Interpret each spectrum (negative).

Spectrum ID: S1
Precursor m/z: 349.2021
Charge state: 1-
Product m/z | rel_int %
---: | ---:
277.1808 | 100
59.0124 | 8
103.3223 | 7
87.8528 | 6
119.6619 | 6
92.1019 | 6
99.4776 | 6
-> Composition C20H29O5-; not identified further. Elutes at 1.4 min. Collision energy 32.5.
Assigned peaks: 277.1808: C17H25O3- (C3H4O2 lost)

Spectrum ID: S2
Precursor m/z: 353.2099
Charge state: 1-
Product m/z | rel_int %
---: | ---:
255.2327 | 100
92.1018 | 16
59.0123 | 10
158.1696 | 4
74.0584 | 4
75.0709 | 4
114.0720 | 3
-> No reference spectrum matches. Formula candidates: C16H34O6P- 0.36. Precursor loses H3PO4 to 255.2327. Elutes at 2.7 min. Collision energy 32.5.

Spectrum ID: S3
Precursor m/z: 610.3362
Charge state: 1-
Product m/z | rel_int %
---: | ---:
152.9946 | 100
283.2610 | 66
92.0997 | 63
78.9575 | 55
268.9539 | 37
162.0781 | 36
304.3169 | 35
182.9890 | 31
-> Composition C28H53NO11P-; not identified further. This ion alone may not settle the call. Some main peaks are unassigned, so the spectrum may be mixed. Elutes at 2.4 min. Collision energy 32.5.

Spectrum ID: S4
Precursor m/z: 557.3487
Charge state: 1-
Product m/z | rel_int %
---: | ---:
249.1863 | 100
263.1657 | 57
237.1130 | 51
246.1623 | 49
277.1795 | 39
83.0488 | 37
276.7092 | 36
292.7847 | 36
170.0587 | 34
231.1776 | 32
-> Tentative composition C33H49O7-. Elutes at 2.2 min. Collision energy 32.5.

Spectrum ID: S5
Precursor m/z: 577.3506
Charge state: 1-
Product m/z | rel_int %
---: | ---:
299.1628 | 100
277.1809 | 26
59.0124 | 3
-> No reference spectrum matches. No formula scored well. Elutes at 1.5 min. Collision energy 32.5.

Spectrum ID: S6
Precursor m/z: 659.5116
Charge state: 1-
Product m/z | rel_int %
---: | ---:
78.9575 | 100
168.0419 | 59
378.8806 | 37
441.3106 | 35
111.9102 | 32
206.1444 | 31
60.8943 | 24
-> Tentative composition C36H72N2O6P-. Some main peaks are unassigned, so the spectrum may be mixed. Elutes at 3.2 min. Collision energy 32.5.

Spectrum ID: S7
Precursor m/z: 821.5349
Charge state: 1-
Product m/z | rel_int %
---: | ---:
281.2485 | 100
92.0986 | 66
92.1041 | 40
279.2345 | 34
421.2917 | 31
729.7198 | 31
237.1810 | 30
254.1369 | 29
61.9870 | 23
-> Composition C46H78O10P-; not identified further. A better scan would help confirm this. Elutes at 3.2 min. Collision energy 32.5.

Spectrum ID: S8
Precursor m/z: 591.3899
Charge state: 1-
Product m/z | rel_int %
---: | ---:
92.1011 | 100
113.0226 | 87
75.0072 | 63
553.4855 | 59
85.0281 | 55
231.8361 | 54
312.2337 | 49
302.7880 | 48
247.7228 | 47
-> Tentative composition C34H55O8-. Some main peaks are unassigned, so the spectrum may be mixed. Elutes at 2.7 min. Collision energy 32.5.

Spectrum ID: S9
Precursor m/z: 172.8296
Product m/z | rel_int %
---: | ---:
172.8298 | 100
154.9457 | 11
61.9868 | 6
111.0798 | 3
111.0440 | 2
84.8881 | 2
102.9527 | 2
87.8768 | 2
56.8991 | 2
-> Likely inorganic or metal-containing ion. Elutes at 4.7 min. Collision energy 32.5.

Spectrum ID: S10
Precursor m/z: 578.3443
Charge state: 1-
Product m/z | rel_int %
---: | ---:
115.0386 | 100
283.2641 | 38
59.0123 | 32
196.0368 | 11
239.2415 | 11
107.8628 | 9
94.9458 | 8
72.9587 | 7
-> Tentative composition C28H53NO9P-. A better scan would help confirm this. Elutes at 2.6 min. Collision energy 32.5.
Assigned peaks: 283.2641: C18H35O2-; 196.0368: C5H11NO5P-; 115.0386: C5H7O3-

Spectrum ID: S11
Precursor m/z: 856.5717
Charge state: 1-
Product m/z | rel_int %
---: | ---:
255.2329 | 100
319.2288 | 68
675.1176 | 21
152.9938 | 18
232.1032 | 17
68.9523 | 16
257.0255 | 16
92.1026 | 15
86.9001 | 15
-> Tentative composition C46H83NO11P-. Elutes at 3.1 min. Collision energy 32.5.
Assigned peaks: 319.2288: C23H29N-•; 255.2329: C16H31O2-

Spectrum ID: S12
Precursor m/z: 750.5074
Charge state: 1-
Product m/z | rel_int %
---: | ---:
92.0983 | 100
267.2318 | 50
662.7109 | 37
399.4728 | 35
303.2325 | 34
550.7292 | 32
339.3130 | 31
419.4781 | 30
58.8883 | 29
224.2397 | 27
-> Tentative composition C42H73NO8P-. Some main peaks are unassigned, so the spectrum may be mixed. Elutes at 3.3 min. Collision energy 32.5.

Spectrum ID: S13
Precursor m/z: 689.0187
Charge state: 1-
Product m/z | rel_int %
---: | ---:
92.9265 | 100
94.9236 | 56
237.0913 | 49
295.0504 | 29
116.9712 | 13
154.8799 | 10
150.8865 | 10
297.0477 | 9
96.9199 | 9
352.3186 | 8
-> Likely inorganic or metal-containing ion. Elutes at 0.3 min. Collision energy 32.5.

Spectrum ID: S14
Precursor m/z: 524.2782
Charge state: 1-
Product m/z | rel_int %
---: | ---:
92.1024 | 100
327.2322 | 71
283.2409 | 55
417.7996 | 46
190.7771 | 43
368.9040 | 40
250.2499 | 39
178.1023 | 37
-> Tentative composition C27H43NO7P-. Some main peaks are unassigned, so the spectrum may be mixed. Elutes at 2.2 min. Collision energy 32.5.

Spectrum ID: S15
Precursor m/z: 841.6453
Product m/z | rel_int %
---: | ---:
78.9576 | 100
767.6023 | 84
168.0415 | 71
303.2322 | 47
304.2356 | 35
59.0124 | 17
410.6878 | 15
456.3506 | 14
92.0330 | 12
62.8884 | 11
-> Composition C47H90N2O8P-; not identified further. Elutes at 3.4 min. Collision energy 32.5.
Assigned peaks: 767.6023: C44H84N2O6P- (C3H6O2 lost); 303.2322: C20H31O2-; 168.0415: C4H11NO4P-

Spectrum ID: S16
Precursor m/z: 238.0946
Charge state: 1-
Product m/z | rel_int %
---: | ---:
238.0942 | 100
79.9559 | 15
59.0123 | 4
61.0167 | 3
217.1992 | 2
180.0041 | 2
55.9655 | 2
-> Composition C8H17N2O4S-; not identified further. What was isolated is the M+1 isotope of that ion. Elutes at 0.5 min. Collision energy 32.5.

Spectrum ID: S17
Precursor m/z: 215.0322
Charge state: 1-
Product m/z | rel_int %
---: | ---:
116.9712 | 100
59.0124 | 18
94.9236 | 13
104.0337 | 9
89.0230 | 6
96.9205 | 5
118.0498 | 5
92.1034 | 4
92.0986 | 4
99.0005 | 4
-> Likely inorganic or metal-containing ion. Elutes at 0.3 min. Collision energy 32.5.

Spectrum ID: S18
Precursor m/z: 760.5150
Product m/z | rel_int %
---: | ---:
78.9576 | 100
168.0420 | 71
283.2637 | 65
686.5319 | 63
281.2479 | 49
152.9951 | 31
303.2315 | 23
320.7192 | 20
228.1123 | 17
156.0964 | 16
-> Tentative composition C40H75NO10P-. This ion alone may not settle the call. The spectrum may be mixed. Elutes at 3.2 min. Collision energy 32.5.
Assigned peaks: 303.2315: C20H31O2-; 283.2637: C18H35O2-; 281.2479: C18H33O2-; 168.0420: C4H11NO4P-; 152.9951: C3H6O5P-

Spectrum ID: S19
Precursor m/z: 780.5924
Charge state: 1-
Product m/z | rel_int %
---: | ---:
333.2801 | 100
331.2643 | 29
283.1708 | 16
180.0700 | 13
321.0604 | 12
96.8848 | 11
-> C45H83NO7P-; most likely C45H84NO7P as [M-H]-. No structure assigned. Elutes at 3.6 min. Collision energy 32.5.

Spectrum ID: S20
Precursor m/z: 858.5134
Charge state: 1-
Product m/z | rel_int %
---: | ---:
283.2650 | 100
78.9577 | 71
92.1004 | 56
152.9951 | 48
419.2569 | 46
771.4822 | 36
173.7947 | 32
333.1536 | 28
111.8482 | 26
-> C44H77NO13P-; most likely C44H78NO13P as [M-H]-. No structure assigned. Elutes at 2.7 min. Collision energy 32.5.

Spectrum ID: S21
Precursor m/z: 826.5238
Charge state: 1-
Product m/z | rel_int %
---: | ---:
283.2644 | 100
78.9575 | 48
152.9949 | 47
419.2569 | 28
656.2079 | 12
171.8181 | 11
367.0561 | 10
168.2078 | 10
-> Composition C44H77NO11P-; not identified further. Elutes at 2.9 min. Collision energy 32.5.

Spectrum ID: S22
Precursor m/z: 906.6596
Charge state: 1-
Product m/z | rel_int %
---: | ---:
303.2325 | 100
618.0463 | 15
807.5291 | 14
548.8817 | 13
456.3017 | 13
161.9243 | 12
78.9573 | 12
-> Tentatively the lipid PS O-46:5 (C52H94NO9P, [M-H]-). Elutes at 3.5 min. Collision energy 32.5.
Assigned peaks: 303.2325: C20H31O2-

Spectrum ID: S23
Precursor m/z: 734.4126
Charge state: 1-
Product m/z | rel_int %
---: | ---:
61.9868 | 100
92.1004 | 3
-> Tentative composition C39H60NO12-. Some main peaks are unassigned, so the spectrum may be mixed. Elutes at 2.5 min. Collision energy 32.5.

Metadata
Species: Homo sapiens
Instrument: Thermo Q Exactive Orbitrap
Method: lipidomics, negative mode
Extract: MeOH:MeCN:H2O (5:3:2)
Material: cultured CD34+-derived reticulocytes
Title: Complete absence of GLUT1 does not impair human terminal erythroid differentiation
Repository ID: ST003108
